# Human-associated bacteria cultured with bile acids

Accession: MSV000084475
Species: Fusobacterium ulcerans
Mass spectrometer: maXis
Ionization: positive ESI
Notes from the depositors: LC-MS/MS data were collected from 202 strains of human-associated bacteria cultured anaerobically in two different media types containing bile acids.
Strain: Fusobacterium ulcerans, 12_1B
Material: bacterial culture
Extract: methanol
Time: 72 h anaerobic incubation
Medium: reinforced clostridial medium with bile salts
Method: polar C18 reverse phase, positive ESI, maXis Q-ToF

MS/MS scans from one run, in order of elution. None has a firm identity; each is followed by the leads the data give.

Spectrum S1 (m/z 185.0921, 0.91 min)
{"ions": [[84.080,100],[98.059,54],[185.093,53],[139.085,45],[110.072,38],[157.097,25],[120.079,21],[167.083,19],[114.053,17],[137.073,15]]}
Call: Precursor loses CO to 157.097. Fragment formulas: 157.097 C7H13N2O2+, 98.059 C5H8NO+, 84.080 C5H10N+. Ion C8H13N2O3+, likely [M+H]+ of C8H12N2O3; structure open. (p = 0.81)

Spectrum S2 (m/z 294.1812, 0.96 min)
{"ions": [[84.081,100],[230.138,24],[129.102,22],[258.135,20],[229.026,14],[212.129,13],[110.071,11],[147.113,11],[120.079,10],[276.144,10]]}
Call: [M+H]+ of C15H23N3O3; a weak lead is Lysylphenylalanine, NCCCCC(N)C(=O)NC(Cc1ccccc1)C(=O)O or something close to it. Class: Carboxylic acids and derivatives. (p = 0.62).
Possible structures for C15H23N3O3 [M+H]+ (probability): Lysylphenylalanine, NCCCCC(N)C(=O)NC(Cc1ccccc1)C(=O)O (62%) | phenylalanyllysine, NCCCCC(NC(=O)C(N)Cc1ccccc1)C(=O)O (3%) | not listed (35%)

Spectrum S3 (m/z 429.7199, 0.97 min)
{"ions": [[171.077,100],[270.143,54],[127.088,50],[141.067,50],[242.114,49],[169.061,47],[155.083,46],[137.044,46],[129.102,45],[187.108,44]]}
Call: Unknown.

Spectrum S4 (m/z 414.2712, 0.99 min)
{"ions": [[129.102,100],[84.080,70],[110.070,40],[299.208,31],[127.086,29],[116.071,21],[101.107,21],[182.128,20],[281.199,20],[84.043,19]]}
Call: Best ion formula, uncertain: C19H36N5O5+. (p = 0.52)

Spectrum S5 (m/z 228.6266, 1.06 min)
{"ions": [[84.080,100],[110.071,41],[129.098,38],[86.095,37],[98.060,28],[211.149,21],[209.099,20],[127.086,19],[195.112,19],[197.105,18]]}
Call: No annotation.

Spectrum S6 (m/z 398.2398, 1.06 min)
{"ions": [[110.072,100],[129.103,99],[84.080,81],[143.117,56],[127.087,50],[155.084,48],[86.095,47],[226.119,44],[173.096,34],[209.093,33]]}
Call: Low-mass fragments fit 127.087 C6H11N2O+, 84.080 C5H10N+. Possible markers: 84.080 (lysine or pipecolate immonium).

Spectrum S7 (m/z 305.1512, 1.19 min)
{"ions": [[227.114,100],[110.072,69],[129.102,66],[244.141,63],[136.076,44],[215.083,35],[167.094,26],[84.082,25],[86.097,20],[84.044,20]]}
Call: Low-mass fragments fit 136.076 C8H10NO+, 84.082 C5H10N+, 84.044 C4H6NO+. Possible markers: 136.076 (tyrosine immonium), 84.082 (lysine or pipecolate immonium), 84.044 (glutamate or glutamine fragment).

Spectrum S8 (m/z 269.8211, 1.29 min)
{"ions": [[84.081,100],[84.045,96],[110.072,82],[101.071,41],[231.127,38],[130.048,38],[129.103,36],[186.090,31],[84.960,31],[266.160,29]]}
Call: No confident match or formula.

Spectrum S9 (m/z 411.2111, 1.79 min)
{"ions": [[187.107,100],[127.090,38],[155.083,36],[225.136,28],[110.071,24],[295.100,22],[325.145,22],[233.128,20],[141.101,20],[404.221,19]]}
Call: Unknown.

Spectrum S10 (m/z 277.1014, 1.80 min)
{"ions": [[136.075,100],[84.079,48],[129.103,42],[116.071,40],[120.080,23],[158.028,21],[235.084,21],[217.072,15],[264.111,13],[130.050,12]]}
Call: Low-mass fragments fit 120.080 C8H10N+, 116.071 C5H10NO2+. Possible markers: 120.080 (phenylalanine immonium).

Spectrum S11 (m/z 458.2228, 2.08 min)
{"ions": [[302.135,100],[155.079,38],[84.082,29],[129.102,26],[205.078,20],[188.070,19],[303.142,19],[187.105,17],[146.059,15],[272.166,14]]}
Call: No confident match or formula.

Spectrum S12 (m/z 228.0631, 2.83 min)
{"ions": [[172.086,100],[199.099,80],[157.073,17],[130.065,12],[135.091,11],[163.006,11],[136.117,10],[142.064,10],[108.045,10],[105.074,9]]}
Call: Ion formula C11H11NNaO3+; adduct and structure open. Another ion of the same compound would help confirm this. Some main peaks are unassigned, so the spectrum may be mixed.

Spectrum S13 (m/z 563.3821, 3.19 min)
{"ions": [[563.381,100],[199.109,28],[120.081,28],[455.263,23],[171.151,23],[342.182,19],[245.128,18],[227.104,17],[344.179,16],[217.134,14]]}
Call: Low-mass fragments fit 120.081 C8H10N+. Possible markers: 120.081 (phenylalanine immonium).

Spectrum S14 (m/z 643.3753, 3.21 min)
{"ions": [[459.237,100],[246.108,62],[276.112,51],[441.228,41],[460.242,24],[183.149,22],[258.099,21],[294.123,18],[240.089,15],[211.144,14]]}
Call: Unknown.

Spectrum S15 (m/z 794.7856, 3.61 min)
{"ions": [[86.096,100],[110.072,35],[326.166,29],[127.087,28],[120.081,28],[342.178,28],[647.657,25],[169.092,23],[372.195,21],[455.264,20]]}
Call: Low-mass fragments fit 127.087 C6H11N2O+, 120.081 C8H10N+, 86.096 C5H12N+. Possible markers: 120.081 (phenylalanine immonium), 86.096 (leucine or isoleucine immonium).

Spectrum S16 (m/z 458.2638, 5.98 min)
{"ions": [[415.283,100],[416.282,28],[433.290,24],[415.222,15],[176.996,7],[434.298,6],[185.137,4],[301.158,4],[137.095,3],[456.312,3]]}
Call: Best ion formula, uncertain: C21H42NNaO6P+. Another ion of the same compound would help confirm this. Some main peaks are unassigned, so the spectrum may be mixed.

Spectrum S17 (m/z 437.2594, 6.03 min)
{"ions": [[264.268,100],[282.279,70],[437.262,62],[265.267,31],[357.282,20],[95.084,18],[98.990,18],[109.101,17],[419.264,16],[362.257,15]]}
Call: Low-mass fragments fit 109.101 C8H13+.

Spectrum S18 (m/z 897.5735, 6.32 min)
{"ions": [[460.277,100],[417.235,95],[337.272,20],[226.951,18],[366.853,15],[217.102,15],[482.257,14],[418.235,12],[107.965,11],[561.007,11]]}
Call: Tentatively the lipid LPE O-16:1 (C21H44NO6P, [2M+Na]+). Another ion of the same compound would help confirm this. (p = 0.53)

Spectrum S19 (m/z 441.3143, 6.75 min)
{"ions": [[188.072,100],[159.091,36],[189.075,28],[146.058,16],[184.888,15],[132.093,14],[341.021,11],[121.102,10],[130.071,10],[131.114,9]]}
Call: Low-mass fragments fit 159.091 C10H11N2+, 121.102 C9H13+. Possible markers: 159.091 (tryptophan immonium). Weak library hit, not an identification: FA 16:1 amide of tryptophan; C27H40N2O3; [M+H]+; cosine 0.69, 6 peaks.

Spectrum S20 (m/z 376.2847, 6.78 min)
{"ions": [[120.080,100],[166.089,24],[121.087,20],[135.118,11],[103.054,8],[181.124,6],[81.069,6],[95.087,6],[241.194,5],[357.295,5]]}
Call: Fragment formulas: 241.194 C18H25+, 120.080 C8H10N+, 103.054 C8H7+. Ion C23H38NO3+, likely [M+H]+ of C23H37NO3; structure open. Class: Carboxylic acids and derivatives. (p = 0.90).
Possible structures for C23H37NO3 [M+H]+ (probability): N-Tetradecanoylphenylalanine, CCCCCCCCCCCCCC(=O)NC(Cc1ccccc1)C(=O)O (30%) | not listed (70%)
